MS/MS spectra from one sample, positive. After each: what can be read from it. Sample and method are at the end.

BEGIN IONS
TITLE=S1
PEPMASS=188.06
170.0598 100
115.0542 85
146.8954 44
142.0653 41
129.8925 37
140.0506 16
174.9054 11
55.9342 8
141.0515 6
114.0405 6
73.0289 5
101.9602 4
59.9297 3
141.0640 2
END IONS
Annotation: Likely inorganic or metal-containing ion. A better scan would help confirm this. Retention 499 s.

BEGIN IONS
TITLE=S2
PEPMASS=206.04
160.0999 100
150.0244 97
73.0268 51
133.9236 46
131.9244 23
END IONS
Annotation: Likely inorganic or metal-containing ion. A better scan would help confirm this. Retention 500 s.

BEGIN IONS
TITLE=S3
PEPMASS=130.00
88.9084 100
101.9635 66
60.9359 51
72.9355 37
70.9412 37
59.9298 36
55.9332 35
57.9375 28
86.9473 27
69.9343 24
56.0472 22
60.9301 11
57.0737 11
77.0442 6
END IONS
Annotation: Likely inorganic or metal-containing ion. A better scan would help confirm this. Retention 501 s.

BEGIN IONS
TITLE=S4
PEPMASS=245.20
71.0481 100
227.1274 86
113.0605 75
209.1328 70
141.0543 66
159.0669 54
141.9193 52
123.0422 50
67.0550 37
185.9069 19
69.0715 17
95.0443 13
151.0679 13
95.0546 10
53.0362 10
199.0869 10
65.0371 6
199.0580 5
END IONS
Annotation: Likely inorganic or metal-containing ion. A better scan would help confirm this. Retention 501 s.

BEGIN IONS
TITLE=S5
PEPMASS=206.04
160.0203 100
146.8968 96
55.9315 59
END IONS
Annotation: Likely inorganic or metal-containing ion. A better scan would help confirm this. Retention 502 s.

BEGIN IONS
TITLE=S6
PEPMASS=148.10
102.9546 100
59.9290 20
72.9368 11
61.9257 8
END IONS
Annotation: Likely inorganic or metal-containing ion. A better scan would help confirm this. Retention 502 s.

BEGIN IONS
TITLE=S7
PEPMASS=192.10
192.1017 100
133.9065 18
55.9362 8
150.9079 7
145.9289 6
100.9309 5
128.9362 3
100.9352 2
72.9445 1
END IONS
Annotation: Likely inorganic or metal-containing ion. A better scan would help confirm this. Retention 505 s.

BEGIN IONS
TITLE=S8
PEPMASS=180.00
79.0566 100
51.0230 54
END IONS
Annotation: Likely inorganic or metal-containing ion. A better scan would help confirm this. Retention 506 s.

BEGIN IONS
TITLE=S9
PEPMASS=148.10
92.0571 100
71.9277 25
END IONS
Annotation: Likely inorganic or metal-containing ion. A better scan would help confirm this. Retention 507 s.

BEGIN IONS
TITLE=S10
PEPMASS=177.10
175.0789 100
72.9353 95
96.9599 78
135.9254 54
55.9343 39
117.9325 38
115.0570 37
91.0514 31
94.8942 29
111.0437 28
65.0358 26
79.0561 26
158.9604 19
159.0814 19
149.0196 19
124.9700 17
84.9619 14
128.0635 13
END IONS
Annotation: Likely inorganic or metal-containing ion. A better scan would help confirm this. Retention 507 s.

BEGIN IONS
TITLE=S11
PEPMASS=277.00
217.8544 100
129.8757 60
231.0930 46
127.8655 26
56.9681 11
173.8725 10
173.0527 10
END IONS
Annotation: Likely inorganic or metal-containing ion. Retention 508 s.

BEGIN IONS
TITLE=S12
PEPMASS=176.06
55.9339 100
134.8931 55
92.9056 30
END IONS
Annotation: Likely inorganic or metal-containing ion. A better scan would help confirm this. Retention 509 s.

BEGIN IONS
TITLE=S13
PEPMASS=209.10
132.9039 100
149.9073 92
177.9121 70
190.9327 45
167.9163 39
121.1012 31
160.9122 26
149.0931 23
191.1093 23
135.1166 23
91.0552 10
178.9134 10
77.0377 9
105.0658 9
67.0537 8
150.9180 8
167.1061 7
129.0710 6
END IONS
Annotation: Likely inorganic or metal-containing ion. Retention 515 s.

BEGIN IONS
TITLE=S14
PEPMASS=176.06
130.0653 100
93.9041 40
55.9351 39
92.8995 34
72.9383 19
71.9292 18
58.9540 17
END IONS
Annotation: Likely inorganic or metal-containing ion. Retention 521 s.

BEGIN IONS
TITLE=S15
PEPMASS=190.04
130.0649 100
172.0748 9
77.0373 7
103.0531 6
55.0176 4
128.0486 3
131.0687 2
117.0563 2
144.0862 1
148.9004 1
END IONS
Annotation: Likely inorganic or metal-containing ion. A better scan would help confirm this. Retention 526 s.

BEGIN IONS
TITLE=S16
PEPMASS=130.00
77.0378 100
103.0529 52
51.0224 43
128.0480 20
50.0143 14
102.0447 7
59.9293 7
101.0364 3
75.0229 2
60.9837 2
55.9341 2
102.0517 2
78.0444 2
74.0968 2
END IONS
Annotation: Likely inorganic or metal-containing ion. A better scan would help confirm this. Retention 527 s.

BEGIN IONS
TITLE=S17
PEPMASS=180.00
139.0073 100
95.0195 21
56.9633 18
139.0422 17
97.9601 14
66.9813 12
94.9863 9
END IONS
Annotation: Likely inorganic or metal-containing ion. A better scan would help confirm this. Retention 527 s.

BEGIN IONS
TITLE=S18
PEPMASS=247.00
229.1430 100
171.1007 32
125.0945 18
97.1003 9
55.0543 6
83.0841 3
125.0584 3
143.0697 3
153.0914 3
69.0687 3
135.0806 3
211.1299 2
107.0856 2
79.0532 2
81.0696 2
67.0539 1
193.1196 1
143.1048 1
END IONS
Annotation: Likely inorganic or metal-containing ion. A better scan would help confirm this. Retention 527 s.

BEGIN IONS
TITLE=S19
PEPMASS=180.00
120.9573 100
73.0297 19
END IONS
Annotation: Likely inorganic or metal-containing ion. A better scan would help confirm this. Retention 532 s.

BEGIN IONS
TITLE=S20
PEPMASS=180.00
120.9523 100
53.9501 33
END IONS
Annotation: Likely inorganic or metal-containing ion. A better scan would help confirm this. Retention 534 s.

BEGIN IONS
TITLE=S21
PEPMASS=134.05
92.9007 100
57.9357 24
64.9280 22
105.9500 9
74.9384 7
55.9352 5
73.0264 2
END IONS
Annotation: Likely inorganic or metal-containing ion. Retention 535 s.

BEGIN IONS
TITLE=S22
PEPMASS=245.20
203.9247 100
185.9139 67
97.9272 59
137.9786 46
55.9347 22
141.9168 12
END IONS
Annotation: Likely inorganic or metal-containing ion. Retention 539 s.

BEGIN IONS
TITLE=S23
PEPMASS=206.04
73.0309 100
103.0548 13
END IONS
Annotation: Likely inorganic or metal-containing ion. A better scan would help confirm this. Retention 540 s.

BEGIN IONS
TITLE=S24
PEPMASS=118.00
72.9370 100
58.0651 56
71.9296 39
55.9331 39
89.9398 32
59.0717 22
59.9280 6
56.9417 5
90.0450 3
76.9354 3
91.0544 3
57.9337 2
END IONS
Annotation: Likely inorganic or metal-containing ion. Retention 543 s.

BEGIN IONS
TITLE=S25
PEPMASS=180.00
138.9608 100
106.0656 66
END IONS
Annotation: Likely inorganic or metal-containing ion. A better scan would help confirm this. Retention 544 s.

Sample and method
Organism or sample type: Mus musculus
Instrument: ABI Sciex 5600 TripleTOF
Study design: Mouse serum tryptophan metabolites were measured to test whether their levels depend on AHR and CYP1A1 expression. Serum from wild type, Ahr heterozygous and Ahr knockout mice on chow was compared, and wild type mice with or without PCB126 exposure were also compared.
Run details: material: serum; treatment: untreated control; genotype: wild type; chromatography: Reversed phase; ACQUITY UPLC BEH C18 (100 x 2.1mm,1.7um)
Data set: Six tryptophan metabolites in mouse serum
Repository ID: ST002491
